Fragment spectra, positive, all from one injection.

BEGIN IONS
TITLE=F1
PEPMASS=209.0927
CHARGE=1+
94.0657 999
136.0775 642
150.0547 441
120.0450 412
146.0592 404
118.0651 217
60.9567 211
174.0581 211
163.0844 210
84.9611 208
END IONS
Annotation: Likely formula C10H12N2O3 ([M+H]+, ion C10H13N2O3+). A better scan would help confirm this. Retention time: 3.9 min.
Peak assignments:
- 150.0547 C8H8NO2+ (C2H5NO lost)
- 146.0592 C9H8NO+ (CH5NO2 lost)
- 120.0450 C7H6NO+ (C3H7NO2 lost)
- 118.0651 C8H8N+ (C2H5NO3 lost)
- 94.0657 C6H8N+ (C4H5NO3 lost)
Candidates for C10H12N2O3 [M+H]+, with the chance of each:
- Kynurenine, Nc1ccccc1C(=O)CC(N)C(=O)O 0.23
- none of these 0.77

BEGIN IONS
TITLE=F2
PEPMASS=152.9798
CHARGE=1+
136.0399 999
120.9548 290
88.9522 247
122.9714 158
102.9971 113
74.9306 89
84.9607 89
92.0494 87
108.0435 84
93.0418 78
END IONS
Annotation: Likely inorganic or metal-containing ion. A better scan would help confirm this. Retention time: 3.9 min.

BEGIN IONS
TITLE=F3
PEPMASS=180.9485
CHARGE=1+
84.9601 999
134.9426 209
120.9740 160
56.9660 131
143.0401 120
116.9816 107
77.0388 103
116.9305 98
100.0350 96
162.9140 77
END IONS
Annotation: Likely inorganic or metal-containing ion. A better scan would help confirm this. Retention time: 4.0 min.

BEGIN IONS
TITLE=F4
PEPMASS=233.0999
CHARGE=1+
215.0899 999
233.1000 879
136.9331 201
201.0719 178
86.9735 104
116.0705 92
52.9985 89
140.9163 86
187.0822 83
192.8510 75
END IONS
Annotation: Losses from the precursor: H2O to 215.0899. Retention time: 4.0 min.

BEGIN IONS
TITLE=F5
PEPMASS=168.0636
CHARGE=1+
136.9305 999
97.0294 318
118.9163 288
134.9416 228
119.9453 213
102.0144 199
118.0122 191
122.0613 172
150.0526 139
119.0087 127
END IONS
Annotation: Ion formula C6H11NNaO3+; adduct and structure open. Another ion of the same compound would help confirm this. Some main peaks are unassigned, so the spectrum may be mixed. Retention time: 4.1 min.

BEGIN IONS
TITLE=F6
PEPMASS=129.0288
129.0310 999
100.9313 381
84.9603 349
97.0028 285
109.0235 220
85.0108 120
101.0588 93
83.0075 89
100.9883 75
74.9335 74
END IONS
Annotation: Likely inorganic or metal-containing ion. A better scan would help confirm this. Retention time: 4.1 min.

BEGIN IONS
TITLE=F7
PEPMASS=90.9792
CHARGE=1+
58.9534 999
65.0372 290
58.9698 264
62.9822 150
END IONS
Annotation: Likely inorganic or metal-containing ion. A better scan would help confirm this. Retention time: 4.2 min.

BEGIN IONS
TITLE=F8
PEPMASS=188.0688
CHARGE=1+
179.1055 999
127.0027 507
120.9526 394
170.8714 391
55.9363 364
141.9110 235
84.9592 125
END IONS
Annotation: Ion formula probably C9H11NNaO2+. Another ion of the same compound would help confirm this. Some main peaks are unassigned, so the spectrum may be mixed. Retention time: 4.2 min.

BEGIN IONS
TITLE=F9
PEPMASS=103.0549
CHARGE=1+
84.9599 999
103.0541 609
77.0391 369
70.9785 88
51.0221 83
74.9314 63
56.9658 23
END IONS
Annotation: Ion formula C8H7+; adduct and structure open. May be an in-source fragment. Some main peaks are unassigned, so the spectrum may be mixed. Retention time: 4.2 min.

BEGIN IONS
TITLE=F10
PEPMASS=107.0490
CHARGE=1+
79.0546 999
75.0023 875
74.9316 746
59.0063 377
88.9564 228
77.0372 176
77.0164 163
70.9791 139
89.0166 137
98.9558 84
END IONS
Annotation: Ion formula probably C7H7O+. Some main peaks are unassigned, so the spectrum may be mixed. Retention time: 4.2 min.

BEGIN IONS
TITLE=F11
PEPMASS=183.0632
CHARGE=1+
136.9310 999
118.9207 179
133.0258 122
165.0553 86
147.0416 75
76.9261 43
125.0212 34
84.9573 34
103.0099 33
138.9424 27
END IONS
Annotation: Likely inorganic or metal-containing ion. Retention time: 4.2 min.

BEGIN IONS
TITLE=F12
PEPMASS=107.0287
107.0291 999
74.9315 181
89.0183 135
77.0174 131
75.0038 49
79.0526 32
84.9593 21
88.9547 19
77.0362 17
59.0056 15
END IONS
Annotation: Losses from the precursor: H2O to 89.0183, CH2O to 77.0174. Retention time: 4.2 min.

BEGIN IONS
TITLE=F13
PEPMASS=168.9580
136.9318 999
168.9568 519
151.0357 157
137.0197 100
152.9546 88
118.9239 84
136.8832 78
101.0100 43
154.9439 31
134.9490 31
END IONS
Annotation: Likely inorganic or metal-containing ion. Retention time: 4.2 min.

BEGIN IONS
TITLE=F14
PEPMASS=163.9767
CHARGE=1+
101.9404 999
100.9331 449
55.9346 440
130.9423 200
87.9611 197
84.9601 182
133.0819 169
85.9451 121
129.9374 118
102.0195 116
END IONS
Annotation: Likely inorganic or metal-containing ion. Retention time: 4.2 min.

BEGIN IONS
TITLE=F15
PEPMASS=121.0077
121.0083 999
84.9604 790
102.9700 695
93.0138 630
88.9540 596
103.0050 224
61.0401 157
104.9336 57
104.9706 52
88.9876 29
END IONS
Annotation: Likely inorganic or metal-containing ion. Retention time: 4.3 min.

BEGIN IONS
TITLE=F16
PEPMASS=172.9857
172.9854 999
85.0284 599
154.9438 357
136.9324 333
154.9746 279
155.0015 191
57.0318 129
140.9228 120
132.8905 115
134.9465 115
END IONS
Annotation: Likely inorganic or metal-containing ion. A better scan would help confirm this. Retention time: 4.3 min.

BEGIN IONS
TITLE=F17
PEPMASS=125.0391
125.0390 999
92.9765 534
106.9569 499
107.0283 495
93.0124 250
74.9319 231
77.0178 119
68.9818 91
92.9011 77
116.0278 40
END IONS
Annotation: Reads as aluminium adduct ion (AlC2H10O4+). Retention time: 4.3 min.

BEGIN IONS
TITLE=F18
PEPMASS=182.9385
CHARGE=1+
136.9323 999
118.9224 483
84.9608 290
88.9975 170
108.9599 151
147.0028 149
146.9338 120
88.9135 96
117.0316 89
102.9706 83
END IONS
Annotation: Likely inorganic or metal-containing ion. Retention time: 4.3 min.

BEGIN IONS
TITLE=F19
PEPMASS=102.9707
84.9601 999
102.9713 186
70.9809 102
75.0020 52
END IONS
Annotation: Likely inorganic or metal-containing ion. Retention time: 4.3 min.

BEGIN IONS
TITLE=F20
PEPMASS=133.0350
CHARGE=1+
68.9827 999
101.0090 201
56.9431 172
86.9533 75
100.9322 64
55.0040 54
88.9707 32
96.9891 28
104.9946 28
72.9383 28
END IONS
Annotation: Reads as magnesium adduct ion (MgC3H9O4+). Retention time: 4.3 min.

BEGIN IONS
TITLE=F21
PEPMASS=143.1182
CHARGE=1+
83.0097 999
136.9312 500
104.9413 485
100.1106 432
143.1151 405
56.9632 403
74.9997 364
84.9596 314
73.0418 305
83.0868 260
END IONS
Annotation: Ion formula probably C7H15N2O+. Some main peaks are unassigned, so the spectrum may be mixed. Retention time: 4.4 min.

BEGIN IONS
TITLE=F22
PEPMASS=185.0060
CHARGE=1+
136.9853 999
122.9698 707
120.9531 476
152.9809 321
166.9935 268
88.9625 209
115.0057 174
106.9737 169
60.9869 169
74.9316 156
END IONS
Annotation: Likely inorganic or metal-containing ion. Retention time: 4.4 min.

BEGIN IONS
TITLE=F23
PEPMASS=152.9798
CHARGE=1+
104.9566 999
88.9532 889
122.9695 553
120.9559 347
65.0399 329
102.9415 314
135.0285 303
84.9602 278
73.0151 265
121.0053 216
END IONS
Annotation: Likely inorganic or metal-containing ion. A better scan would help confirm this. Retention time: 4.4 min.

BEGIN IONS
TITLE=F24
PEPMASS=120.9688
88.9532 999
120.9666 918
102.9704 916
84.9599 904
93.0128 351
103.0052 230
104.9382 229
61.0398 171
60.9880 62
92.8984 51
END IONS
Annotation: Likely inorganic or metal-containing ion. Retention time: 4.4 min.

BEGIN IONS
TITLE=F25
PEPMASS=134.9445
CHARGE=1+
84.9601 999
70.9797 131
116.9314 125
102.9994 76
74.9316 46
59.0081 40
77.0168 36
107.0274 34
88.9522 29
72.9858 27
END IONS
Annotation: Likely inorganic or metal-containing ion. Retention time: 4.4 min.

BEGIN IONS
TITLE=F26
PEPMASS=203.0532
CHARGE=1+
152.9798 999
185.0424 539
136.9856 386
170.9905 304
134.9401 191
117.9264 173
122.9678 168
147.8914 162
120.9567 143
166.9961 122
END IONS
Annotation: Likely formula C6H12O6 ([M+Na]+, ion C6H12NaO6+). Some main peaks are unassigned, so the spectrum may be mixed. Retention time: 4.5 min.

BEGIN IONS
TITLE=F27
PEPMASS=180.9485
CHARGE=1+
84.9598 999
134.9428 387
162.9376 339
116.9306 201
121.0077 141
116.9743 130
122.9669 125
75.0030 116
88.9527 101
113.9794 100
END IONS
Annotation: Likely inorganic or metal-containing ion. Retention time: 4.5 min.

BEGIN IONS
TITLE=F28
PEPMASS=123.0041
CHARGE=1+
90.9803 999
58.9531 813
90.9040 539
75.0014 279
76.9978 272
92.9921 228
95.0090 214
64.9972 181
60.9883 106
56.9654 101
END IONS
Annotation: Losses from the precursor: CO to 95.0090, CH2O2 to 76.9978, CH4S to 75.0014. Retention time: 4.5 min.

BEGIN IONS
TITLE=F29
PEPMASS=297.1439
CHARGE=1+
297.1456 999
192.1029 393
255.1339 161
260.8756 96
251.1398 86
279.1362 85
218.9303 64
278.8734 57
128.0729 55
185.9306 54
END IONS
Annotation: Likely formula C14H20N2O5 ([M+H]+, ion C14H21N2O5+). Likely class: Carboxylic acids and derivatives. A better scan would help confirm this. Retention time: 4.5 min.
Peak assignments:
- 297.1456 C14H21N2O5+ precursor
- 279.1362 C14H19N2O4+ (H2O lost)
- 255.1339 C12H19N2O4+ (C2H2O lost)
- 251.1398 C13H19N2O3+ (CH2O2 lost)
- 192.1029 C11H14NO2+ (C3H7NO3 lost)
Candidates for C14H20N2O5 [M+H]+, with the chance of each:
- CC(=O)NC(CCCCn1cc(O)c(=O)cc1C)C(=O)O (in silico) 0.07
- CC(=O)NC(CCCCn1ccc(=O)c(O)c1C)C(=O)O (in silico) 0.03
- none of these 0.90

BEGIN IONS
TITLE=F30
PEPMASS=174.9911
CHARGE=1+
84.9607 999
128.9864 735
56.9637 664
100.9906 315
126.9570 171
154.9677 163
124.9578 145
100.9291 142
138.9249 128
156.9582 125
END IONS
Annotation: Likely inorganic or metal-containing ion. Retention time: 4.5 min.

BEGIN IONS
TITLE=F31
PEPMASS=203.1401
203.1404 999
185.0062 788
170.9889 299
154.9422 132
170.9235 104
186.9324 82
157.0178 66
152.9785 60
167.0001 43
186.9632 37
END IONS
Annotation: Ion formula C9H19N2O3+; adduct and structure open. A better scan would help confirm this. Retention time: 4.6 min.

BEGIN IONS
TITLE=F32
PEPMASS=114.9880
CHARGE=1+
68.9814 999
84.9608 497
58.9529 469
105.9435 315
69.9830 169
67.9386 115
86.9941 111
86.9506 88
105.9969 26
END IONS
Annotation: Likely inorganic or metal-containing ion. Retention time: 4.6 min.

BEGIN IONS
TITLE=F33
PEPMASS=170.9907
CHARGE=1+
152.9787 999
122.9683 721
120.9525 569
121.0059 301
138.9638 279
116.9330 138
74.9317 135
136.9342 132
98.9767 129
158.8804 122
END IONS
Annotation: Likely inorganic or metal-containing ion. Retention time: 4.6 min.

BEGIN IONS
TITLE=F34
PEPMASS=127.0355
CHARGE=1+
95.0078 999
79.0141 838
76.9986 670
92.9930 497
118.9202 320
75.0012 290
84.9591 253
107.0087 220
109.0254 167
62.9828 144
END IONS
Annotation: Reads as magnesium adduct ion (MgC3H7N2O2+). Retention time: 4.6 min.

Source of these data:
Instrument: 6545 Q-TOF LC/MS
Run type: pooled QC
Data set: Metadata upload MSV000089900 -GNPS - Untargeted metabolomics of mice BALF (treatment of ARDS with engineered EVs) (POSITIVE mode)
MassIVE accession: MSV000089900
